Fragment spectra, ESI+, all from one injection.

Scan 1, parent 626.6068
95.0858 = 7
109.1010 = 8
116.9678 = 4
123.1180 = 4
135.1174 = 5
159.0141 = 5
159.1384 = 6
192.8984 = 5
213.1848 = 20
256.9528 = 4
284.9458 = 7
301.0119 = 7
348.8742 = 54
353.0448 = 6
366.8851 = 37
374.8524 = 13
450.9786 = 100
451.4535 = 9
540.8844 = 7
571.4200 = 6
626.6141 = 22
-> Ion formula probably C39H80NO4+. This scan alone may not settle the call. Much of the strong signal is not assigned to this ion. RT = 68.8 min

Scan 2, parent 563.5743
95.0854 = 13 [C7H11+]
97.1011 = 11 [C7H13+]
103.0753 = 2 [C5H11O2+]
109.1012 = 10 [C8H13+]
111.1168 = 7 [C8H15+]
115.0754 = 2 [C6H11O2+]
121.1013 = 3 [C9H13+]
123.1169 = 7 [C9H15+]
125.0962 = 3 [C8H13O+]
125.1327 = 3 [C9H17+]
135.1170 = 4 [C10H15+]
137.1326 = 4 [C10H17+]
139.1120 = 4 [C9H15O+]
149.1327 = 4 [C11H17+]
151.1484 = 2 [C11H19+]
153.1278 = 4 [C10H17O+]
163.1484 = 4 [C12H19+]
167.1432 = 3 [C11H19O+]
177.1638 = 3 [C13H21+]
181.1589 = 3 [C12H21O+]
191.1797 = 2 [C14H23+]
195.1747 = 2 [C13H23O+]
209.1902 = 2 [C14H25O+]
223.2063 = 2 [C15H27O+]
489.5031 = 4 [C34H65O+ (C4H10O lost)]
509.5293 = 41 [C34H69O2+ (C4H6 lost)]
510.5325 = 8
563.5764 = 100 [C38H75O2+ precursor]
-> Ion formula probably C38H75O2+. This scan alone may not settle the call. Confidence 0.77. RT = 68.9 min

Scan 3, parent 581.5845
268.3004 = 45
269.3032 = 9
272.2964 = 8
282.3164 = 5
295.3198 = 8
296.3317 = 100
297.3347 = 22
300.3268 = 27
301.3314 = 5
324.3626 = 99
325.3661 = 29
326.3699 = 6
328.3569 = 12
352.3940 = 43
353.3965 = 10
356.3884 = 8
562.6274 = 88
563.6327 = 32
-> Ion formula probably C38H77O3+. Another ion of the same compound would help confirm this. RT = 68.9 min

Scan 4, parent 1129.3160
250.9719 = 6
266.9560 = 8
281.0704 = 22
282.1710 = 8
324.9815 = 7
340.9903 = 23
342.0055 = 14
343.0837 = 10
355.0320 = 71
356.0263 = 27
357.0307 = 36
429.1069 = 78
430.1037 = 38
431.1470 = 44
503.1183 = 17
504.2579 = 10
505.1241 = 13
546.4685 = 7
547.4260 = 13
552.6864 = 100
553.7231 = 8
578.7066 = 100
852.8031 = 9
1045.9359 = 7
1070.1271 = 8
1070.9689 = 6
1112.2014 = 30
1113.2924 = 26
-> Reads as siloxane background ion. This scan alone may not settle the call. Confidence 0.93. RT = 69.1 min

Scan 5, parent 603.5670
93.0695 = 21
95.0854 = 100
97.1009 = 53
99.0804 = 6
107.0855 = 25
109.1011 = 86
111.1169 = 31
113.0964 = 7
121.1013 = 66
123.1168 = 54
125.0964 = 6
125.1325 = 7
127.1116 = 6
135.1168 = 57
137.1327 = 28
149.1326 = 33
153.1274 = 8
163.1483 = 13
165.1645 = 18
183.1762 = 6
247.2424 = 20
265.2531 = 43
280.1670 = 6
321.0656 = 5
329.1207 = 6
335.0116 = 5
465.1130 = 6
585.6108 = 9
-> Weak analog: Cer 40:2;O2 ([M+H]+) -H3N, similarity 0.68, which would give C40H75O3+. Formula candidates: C40H75O3+ (97% of fragment height); C35H75N2O5+ (97% of fragment height). Small ions: 165.1645 C12H21+, 163.1483 C12H19+, 153.1274 C10H17O+, 149.1326 C11H17+, 137.1327 C10H17+, 135.1168 C10H15+, 127.1116 C8H15O+, 125.1325 C9H17+, 125.0964 C8H13O+, 123.1168 C9H15+, 121.1013 C9H13+, 113.0964 C7H13O+, 111.1169 C8H15+, 109.1011 C8H13+, 107.0855 C8H11+, 99.0804 C6H11O+, 97.1009 C7H13+, 95.0854 C7H11+, 93.0695 C7H9+. RT = 69.1 min

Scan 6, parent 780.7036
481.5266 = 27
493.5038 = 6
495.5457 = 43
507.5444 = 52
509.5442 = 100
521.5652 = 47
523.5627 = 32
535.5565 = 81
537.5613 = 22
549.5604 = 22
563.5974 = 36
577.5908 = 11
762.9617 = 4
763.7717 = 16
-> Composition C48H94NO6+; not identified further. This scan alone may not settle the call. RT = 69.2 min

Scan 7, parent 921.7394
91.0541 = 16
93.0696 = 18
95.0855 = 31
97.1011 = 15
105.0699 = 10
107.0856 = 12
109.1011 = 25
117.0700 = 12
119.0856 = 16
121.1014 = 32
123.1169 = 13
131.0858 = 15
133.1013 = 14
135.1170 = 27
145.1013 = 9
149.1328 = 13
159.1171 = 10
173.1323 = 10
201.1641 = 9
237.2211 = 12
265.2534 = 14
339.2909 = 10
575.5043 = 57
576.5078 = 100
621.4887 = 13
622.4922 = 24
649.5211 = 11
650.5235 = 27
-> Small ions: 173.1323 C13H17+, 159.1171 C12H15+, 149.1328 C11H17+, 145.1013 C11H13+, 135.1170 C10H15+, 133.1013 C10H13+, 131.0858 C10H11+, 123.1169 C9H15+, 121.1014 C9H13+, 119.0856 C9H11+, 117.0700 C9H9+, 109.1011 C8H13+, 107.0856 C8H11+, 105.0699 C8H9+, 97.1011 C7H13+, 95.0855 C7H11+, 93.0696 C7H9+, 91.0541 C7H7+. Commonly read as 91.0541 (benzyl or tropylium), though other structures fit. RT = 69.5 min

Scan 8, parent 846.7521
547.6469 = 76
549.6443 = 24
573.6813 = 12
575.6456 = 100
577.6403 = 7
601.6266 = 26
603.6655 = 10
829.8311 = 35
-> Ion formula probably C53H100NO6+. RT = 69.8 min

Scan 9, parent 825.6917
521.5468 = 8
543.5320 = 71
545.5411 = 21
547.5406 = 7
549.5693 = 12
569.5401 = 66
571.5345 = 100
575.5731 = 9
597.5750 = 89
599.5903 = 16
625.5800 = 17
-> Ion formula probably C51H94NaO6+. This scan alone may not settle the call. RT = 69.8 min

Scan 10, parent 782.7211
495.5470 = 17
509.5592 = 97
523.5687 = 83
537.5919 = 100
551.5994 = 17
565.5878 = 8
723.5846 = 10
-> Ion formula probably C48H96NO6+. RT = 70.0 min

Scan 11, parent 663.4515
383.1410 = 11 [C22H24O4P+]
439.2035 = 48 [C26H32O4P+]
495.2659 = 100 [C30H40O4P+]
551.3284 = 15 [C34H48O4P+]
-> [M+H]+ of C42H63O4P; probably Tris(2,4-di-tert-butylphenyl)phosphate, CC(C)(C)c1ccc(OP(=O)(Oc2ccc(C(C)(C)C)cc2C(C)(C)C)Oc2ccc(C(C)(C)C)cc2C(C)(C)C)c(C(C)(C)C)c1 or a near isomer. Likely class: Organic phosphoric acids and derivatives. Confidence 0.83. RT = 70.2 min.
Chance of each structure for C42H63O4P [M+H]+: Tris(2,4-di-tert-butylphenyl)phosphate, CC(C)(C)c1ccc(OP(=O)(Oc2ccc(C(C)(C)C)cc2C(C)(C)C)Oc2ccc(C(C)(C)C)cc2C(C)(C)C)c(C(C)(C)C)c1, p=43%; tris(3,5-ditert-butylphenyl) phosphate, CC(C)(C)c1cc(OP(=O)(Oc2cc(C(C)(C)C)cc(C(C)(C)C)c2)Oc2cc(C(C)(C)C)cc(C(C)(C)C)c2)cc(C(C)(C)C)c1, p=3%; none of these, p=54%

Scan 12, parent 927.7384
351.2632 = 18
577.6261 = 10
580.6409 = 4
599.6216 = 100
600.6147 = 10
623.6494 = 5
645.5790 = 85 [C40H78NaO4+]
646.5828 = 10
649.6011 = 5
671.6104 = 95
672.5980 = 12
909.9236 = 7
910.8669 = 4
-> Composition C59H100NaO6+; not identified further. Likely class: Glycerolipids. This scan alone may not settle the call. Confidence 0.96. RT = 70.3 min

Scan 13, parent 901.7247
95.0854 = 2 [C7H11+]
109.1011 = 1 [C8H13+]
239.2371 = 2 [C16H31O+]
351.2300 = 8 [C22H32NaO2+]
551.5037 = 13
552.5074 = 3
573.4863 = 10
574.4884 = 2
617.4543 = 2 [C39H62NaO4+]
623.5045 = 10 [C41H67O4+]
624.5071 = 3
645.4863 = 25 [C41H66NaO4+]
646.4893 = 6
673.5168 = 2 [C43H70NaO4+]
901.7252 = 100 [C57H98NaO6+ precursor]
-> Ion formula probably C57H98NaO6+. RT = 70.3 min

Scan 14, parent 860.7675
547.5634 = 7
549.6097 = 9
551.6248 = 11
561.5995 = 100 [C39H77O+]
563.5993 = 56
573.6409 = 7
575.6134 = 88 [C40H79O+]
577.6280 = 13 [C40H81O+]
587.6139 = 59 [C41H79O+]
589.6324 = 76
601.6315 = 27
603.6137 = 25
605.6616 = 8 [C42H85O+]
615.6229 = 10
825.9241 = 10
843.1566 = 6
843.8613 = 74
-> Ion formula probably C54H102NO6+. This scan alone may not settle the call. Confidence 0.77. RT = 70.3 min

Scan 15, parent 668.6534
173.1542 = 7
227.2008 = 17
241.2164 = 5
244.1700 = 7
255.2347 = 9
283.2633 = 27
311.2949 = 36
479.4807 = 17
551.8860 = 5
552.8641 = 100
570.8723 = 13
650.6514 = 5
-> Ion formula probably C42H86NO4+. Much of the strong signal is not assigned to this ion. RT = 70.4 min

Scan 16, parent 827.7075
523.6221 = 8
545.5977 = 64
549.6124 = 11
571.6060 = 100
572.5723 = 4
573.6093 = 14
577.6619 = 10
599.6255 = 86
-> Composition C51H96NaO6+; not identified further. This scan alone may not settle the call. RT = 70.5 min

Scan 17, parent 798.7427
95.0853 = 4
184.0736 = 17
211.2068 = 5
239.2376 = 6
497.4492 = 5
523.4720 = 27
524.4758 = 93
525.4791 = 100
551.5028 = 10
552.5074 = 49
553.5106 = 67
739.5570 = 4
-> Ion formula probably C49H98NO6+. What was isolated is the M+2 isotope of that ion. RT = 70.5 min

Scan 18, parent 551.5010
95.0854 = 11 [C7H11+]
96.0888 = 1
97.1011 = 5 [C7H13+]
109.1012 = 9 [C8H13+]
110.1046 = 1
111.1169 = 3 [C8H15+]
121.1014 = 1 [C9H13+]
122.1047 = 1
123.1170 = 6 [C9H15+]
124.1202 = 1
125.1327 = 1 [C9H17+]
135.1172 = 1 [C10H15+]
136.1204 = 1
137.1328 = 4 [C10H17+]
149.1329 = 1 [C11H17+]
151.1483 = 2 [C11H19+]
165.1642 = 1 [C12H21+]
211.2062 = 2 [C14H27O+]
212.2096 = 1
221.2270 = 2 [C16H29+]
237.2218 = 1 [C16H29O+]
238.2250 = 1
239.2374 = 12 [C16H31O+]
265.2531 = 1 [C18H33O+]
266.2563 = 1
495.2663 = 1
551.5015 = 100 [C35H67O4+ precursor]
-> Composition C35H67O4+; not identified further. Confidence 1.00. RT = 70.5 min

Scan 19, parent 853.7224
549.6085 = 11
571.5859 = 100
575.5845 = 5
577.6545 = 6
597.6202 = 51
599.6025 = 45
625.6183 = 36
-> Composition C53H98NaO6+; not identified further. This scan alone may not settle the call. RT = 70.6 min

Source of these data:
Sample origin: Homo sapiens
Instrument: LTQ Orbitrap Velos
Study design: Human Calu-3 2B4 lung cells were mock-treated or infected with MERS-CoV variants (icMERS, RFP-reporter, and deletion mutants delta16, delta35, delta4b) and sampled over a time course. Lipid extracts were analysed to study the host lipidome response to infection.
Preparation in this study: MPLEx chloroform/methanol extraction; lipid (organic) phase dried and analysed by LC-MS/MS in positive mode on an LTQ Orbitrap Velos.
Time: 24 hours
Treatment: MERS-CoV expressing RFP infection
Method: lipidomics, positive mode
Material: Calu-3 2B4 cells
Dataset: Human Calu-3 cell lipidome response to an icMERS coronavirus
